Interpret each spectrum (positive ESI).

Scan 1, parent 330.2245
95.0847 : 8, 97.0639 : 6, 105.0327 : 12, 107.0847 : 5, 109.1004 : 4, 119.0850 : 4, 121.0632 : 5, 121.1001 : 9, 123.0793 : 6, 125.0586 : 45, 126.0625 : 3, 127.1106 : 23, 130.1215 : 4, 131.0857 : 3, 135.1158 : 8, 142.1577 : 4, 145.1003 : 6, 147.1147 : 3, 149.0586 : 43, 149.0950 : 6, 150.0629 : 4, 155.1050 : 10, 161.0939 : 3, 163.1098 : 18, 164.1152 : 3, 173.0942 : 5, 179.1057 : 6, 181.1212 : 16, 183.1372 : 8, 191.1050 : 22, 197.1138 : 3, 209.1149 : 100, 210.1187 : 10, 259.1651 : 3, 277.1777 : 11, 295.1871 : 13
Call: Tentative composition C17H32NO5+. A better scan would help confirm this. Retention time: 4.3 min.

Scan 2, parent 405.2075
83.0851 : 29 <C6H11+>, 95.0845 : 16 <C7H11+>, 97.0645 : 17 <C6H9O+>, 97.1009 : 15 <C7H13+>, 107.0850 : 20 <C8H11+>, 111.0793 : 38 <C7H11O+>, 123.0790 : 33 <C8H11O+>, 125.0602 : 21 <C7H9O2+>, 125.0951 : 64 <C8H13O+>, 126.0994 : 9, 129.0910 : 10 <C7H13O2+>, 139.0742 : 16 <C8H11O2+>, 141.0908 : 12 <C8H13O2+>, 143.0694 : 25 <C7H11O3+>, 149.0582 : 11 <C9H9O2+>, 149.0957 : 11 <C10H13O+>, 151.0739 : 13 <C9H11O2+>, 153.0887 : 12, 157.0850 : 46 <C8H13O3+>, 171.1003 : 41 <C9H15O3+>, 175.0960 : 28 <C8H15O4+>, 189.1102 : 41, 199.0951 : 33 <C10H15O4+>, 213.1105 : 68 <C11H17O4+>, 217.1048 : 26, 217.1420 : 23 <C11H21O4+>, 227.1254 : 100, 228.1311 : 11, 231.1215 : 51 <C11H19O5+>, 243.1236 : 12 <C12H19O5+>, 245.1370 : 54 <C12H21O5+>, 373.2171 : 19, 386.2680 : 8, 387.1985 : 24 <C19H31O8+ loss of H2O>, 403.2068 : 24, 403.2592 : 25
Call: Tentative composition C19H33O9+. A better scan would help confirm this. Confidence 0.70. Retention time: 4.4 min.

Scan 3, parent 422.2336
95.0841 : 7 <C7H11+>, 97.0638 : 8 <C6H9O+>, 97.1000 : 14 <C7H13+>, 107.0845 : 9 <C8H11+>, 111.0788 : 9 <C7H11O+>, 123.0414 : 9, 123.0794 : 23 <C8H11O+>, 125.0578 : 25, 125.0953 : 36 <C8H13O+>, 139.0746 : 6 <C8H11O2+>, 141.0892 : 10, 143.0694 : 34 <C7H11O3+>, 151.0737 : 20, 157.0857 : 12 <C8H13O3+>, 161.0795 : 6 <C7H13O4+>, 169.0857 : 10 <C9H13O3+>, 171.1002 : 17 <C9H15O3+>, 175.0956 : 10 <C8H15O4+>, 189.1102 : 34, 199.0950 : 42 <C10H15O4+>, 209.0765 : 14, 213.1101 : 37 <C11H17O4+>, 214.1143 : 7, 217.1059 : 32 <C10H17O5+>, 217.1407 : 19, 227.1252 : 100, 231.1221 : 17 <C11H19O5+>, 243.1211 : 18 <C12H19O5+>, 245.1354 : 44, 246.1401 : 7, 351.2081 : 7, 369.1881 : 10 <C19H29O7+ loss of 2 H2O + NH3>, 387.1989 : 38 <C19H31O8+ loss of H2O + NH3>, 388.2003 : 8, 419.2390 : 38, 420.2396 : 27
Call: Ion formula C19H36NO9+; adduct and structure open. Confidence 0.93. Retention time: 4.4 min.

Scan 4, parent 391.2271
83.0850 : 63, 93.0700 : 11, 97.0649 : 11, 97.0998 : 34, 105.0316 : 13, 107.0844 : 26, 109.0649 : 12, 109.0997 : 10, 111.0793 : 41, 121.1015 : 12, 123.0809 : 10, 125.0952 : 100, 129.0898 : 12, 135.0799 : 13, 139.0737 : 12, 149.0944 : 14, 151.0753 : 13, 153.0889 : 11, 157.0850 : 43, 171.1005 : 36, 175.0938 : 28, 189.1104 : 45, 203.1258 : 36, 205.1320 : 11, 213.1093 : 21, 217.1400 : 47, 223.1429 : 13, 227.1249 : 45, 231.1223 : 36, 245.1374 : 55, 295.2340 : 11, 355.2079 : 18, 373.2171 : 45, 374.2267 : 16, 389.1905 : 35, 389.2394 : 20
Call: Neutral losses: H2O to 373.2171, 2 H2O to 355.2079. By mass alone: 97.0998 C7H13+, 83.0850 C6H11+. Retention time: 4.4 min.

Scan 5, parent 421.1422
81.0701 : 1 <C6H9+>, 93.0682 : 2, 95.0856 : 1 <C7H11+>, 105.0331 : 1, 107.0846 : 1, 109.1012 : 2 <C8H13+>, 111.0797 : 1, 121.0989 : 1, 123.0793 : 1, 125.0954 : 1, 133.0977 : 1, 135.0788 : 1 <C7H12NaO+>, 135.1156 : 1, 147.1159 : 1, 149.0582 : 1, 149.0943 : 1 <C8H14NaO+>, 149.1322 : 3, 151.1104 : 1, 155.1046 : 2 <C7H16NaO2+>, 159.1160 : 2, 161.1298 : 1, 165.0894 : 1, 173.1146 : 2, 177.1246 : 1 <C10H18NaO+>, 195.1358 : 1 <C10H20NaO2+>, 229.0659 : 2 <C17H9O+>, 229.1401 : 2, 269.1726 : 4, 277.2148 : 2, 299.1079 : 1 <C12H20NaO7+>, 333.0921 : 1 <C15H18NaO7+ loss of C4H8O2>, 351.2522 : 1, 403.2435 : 1, 418.2621 : 1, 419.2412 : 11, 421.1428 : 100 <C19H26NaO9+ precursor>
Call: Ion C19H26NaO9+, likely [M+Na]+ of C19H26O9; structure open. This ion alone may not settle the call. Confidence 0.86. Retention time: 4.4 min.

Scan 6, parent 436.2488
83.0846 : 20 <C6H11+>, 97.1001 : 22 <C7H13+>, 107.0850 : 9 <C8H11+>, 111.0794 : 28 <C7H11O+>, 125.0945 : 53 <C8H13O+>, 129.0893 : 8, 134.0587 : 8, 135.0796 : 9 <C9H11O+>, 139.0735 : 12, 153.0887 : 11, 157.0845 : 51 <C8H13O3+>, 171.0995 : 32, 175.0948 : 36 <C8H15O4+>, 189.1109 : 51 <C9H17O4+>, 203.1280 : 7 <C10H19O4+>, 204.0400 : 13, 213.1098 : 90, 214.1143 : 9, 227.1256 : 100 <C12H19O4+>, 228.1288 : 12, 231.1198 : 98 <C18H15+>, 232.1230 : 14, 245.1352 : 98, 246.1389 : 13, 264.1219 : 13, 319.1478 : 7, 383.2009 : 22, 401.2124 : 42, 402.2187 : 8, 417.2569 : 8, 419.2727 : 7, 433.2167 : 17, 433.2497 : 15, 434.2233 : 8, 434.2560 : 8, 434.2822 : 9
Call: Tentative composition C20H38NO9+. Retention time: 4.5 min.

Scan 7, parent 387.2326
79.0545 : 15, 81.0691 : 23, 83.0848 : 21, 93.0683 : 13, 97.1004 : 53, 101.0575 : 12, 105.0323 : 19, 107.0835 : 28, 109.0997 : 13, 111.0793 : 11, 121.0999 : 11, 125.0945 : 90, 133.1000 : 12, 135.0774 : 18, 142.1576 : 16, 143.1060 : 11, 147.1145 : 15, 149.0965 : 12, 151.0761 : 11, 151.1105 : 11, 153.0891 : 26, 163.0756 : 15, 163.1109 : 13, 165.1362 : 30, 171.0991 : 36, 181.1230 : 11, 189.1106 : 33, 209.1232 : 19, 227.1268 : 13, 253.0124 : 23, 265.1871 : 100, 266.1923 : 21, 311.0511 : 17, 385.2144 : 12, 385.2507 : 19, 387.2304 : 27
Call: By mass alone: 142.1576 C9H20N+, 97.1004 C7H13+, 83.0848 C6H11+. Retention time: 4.6 min.

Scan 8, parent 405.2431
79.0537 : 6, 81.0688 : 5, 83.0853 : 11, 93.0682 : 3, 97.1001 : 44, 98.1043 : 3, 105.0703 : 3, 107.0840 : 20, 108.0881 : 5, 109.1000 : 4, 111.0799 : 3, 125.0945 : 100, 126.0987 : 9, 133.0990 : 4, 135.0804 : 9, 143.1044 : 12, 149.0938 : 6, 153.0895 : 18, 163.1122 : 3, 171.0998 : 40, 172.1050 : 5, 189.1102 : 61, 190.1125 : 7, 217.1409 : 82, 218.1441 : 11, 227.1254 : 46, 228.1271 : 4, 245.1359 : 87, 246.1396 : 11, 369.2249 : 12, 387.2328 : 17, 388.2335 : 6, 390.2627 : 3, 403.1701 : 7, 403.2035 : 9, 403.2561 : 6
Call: Neutral losses: H2O to 387.2328, 2 H2O to 369.2249. By mass alone: 97.1001 C7H13+, 83.0853 C6H11+. Retention time: 4.6 min.

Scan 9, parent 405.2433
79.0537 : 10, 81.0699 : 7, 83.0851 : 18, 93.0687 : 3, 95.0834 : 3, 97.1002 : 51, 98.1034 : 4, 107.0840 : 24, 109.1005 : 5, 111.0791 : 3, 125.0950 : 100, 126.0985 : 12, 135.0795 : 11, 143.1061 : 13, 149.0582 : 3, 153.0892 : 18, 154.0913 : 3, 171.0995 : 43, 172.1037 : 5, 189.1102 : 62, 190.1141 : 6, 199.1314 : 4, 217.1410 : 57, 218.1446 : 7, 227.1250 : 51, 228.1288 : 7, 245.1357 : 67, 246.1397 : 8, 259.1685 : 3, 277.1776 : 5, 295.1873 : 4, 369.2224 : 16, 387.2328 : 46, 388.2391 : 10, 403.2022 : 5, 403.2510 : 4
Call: Neutral losses: H2O to 387.2328, 2 H2O to 369.2224. By mass alone: 97.1002 C7H13+, 83.0851 C6H11+. Retention time: 4.7 min.

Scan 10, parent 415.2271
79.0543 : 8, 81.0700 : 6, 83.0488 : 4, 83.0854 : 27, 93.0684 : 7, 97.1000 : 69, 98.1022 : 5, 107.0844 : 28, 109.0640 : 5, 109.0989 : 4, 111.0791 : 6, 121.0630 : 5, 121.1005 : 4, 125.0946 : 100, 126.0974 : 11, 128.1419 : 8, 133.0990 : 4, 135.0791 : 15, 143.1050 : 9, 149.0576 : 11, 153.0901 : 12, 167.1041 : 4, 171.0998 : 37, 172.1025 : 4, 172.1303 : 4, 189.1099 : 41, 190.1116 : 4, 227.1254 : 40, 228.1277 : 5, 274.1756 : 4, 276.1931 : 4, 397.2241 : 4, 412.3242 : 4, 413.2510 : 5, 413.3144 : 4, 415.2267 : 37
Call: By mass alone: 128.1419 C8H18N+, 97.1000 C7H13+, 83.0854 C6H11+. Retention time: 4.8 min.

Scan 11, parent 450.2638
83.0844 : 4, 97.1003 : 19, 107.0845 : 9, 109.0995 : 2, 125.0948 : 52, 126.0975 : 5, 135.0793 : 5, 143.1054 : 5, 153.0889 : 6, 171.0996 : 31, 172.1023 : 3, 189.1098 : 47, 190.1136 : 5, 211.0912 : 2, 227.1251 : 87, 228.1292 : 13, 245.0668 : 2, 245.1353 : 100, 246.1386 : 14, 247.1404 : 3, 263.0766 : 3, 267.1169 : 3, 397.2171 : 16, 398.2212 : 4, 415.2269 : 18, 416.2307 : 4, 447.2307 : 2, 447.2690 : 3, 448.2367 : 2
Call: Neutral losses: H2O + NH3 to 415.2269. By mass alone: 97.1003 C7H13+. Retention time: 4.8 min.

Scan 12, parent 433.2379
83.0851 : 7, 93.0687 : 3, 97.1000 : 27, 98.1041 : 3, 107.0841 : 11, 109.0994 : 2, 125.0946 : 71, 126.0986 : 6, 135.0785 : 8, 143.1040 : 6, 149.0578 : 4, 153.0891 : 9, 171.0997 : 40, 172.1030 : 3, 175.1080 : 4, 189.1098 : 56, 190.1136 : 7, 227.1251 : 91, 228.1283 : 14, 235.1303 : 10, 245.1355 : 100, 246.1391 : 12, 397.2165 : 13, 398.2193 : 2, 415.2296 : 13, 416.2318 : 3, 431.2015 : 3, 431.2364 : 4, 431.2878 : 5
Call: Neutral losses: H2O to 415.2296, 2 H2O to 397.2165. By mass alone: 97.1000 C7H13+, 83.0851 C6H11+. Retention time: 4.8 min.

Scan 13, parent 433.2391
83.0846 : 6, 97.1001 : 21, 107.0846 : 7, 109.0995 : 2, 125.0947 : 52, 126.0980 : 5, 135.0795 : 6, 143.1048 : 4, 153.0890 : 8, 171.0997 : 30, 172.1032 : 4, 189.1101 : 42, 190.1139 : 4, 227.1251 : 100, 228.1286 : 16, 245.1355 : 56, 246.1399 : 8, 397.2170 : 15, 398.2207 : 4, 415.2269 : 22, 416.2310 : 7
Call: Tentative composition C21H37O9+. A better scan would help confirm this. Much of the strong signal is not assigned to this ion. Retention time: 4.8 min.

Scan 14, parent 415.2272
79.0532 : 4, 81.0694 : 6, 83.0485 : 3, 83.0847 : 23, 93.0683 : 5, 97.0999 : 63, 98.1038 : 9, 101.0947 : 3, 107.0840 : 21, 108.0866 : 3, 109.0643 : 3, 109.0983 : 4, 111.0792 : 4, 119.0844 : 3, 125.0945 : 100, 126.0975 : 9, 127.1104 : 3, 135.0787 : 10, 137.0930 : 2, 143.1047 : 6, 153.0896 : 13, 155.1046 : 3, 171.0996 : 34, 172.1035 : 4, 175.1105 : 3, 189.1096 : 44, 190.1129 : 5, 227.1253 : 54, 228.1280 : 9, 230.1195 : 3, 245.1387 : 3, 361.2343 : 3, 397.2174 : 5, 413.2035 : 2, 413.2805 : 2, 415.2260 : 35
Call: By mass alone: 97.0999 C7H13+, 83.0847 C6H11+. Retention time: 4.8 min.

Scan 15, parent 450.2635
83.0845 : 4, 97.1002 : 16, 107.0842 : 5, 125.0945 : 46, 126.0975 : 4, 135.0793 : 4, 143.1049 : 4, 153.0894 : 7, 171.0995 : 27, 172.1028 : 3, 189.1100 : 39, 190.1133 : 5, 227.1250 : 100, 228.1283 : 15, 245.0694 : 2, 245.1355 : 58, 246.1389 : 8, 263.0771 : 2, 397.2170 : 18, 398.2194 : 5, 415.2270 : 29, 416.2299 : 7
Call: Neutral losses: H2O + NH3 to 415.2270. By mass alone: 97.1002 C7H13+. Retention time: 4.8 min.

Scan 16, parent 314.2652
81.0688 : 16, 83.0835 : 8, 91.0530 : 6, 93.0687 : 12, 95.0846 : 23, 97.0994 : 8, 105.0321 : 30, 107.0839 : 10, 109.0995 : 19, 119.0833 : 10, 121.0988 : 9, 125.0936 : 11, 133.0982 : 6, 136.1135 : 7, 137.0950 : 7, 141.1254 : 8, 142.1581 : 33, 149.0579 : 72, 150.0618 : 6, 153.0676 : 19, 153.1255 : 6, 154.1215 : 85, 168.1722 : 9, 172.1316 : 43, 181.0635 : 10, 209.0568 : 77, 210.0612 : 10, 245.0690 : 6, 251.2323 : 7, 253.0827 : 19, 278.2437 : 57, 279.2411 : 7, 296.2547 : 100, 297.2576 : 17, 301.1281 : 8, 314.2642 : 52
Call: Neutral losses: H2O to 296.2547, 2 H2O to 278.2437. By mass alone: 142.1581 C9H20N+. Retention time: 4.8 min.

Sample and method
Source: Homo sapiens
Instrument: impact
Sample metadata: material: feces; method: C18 reverse phase, positive ESI, Bruker Maxis Impact; extract: methanol-water (1:1); clinical group: healthy
Title: SEED Grants - - Fecal
Repository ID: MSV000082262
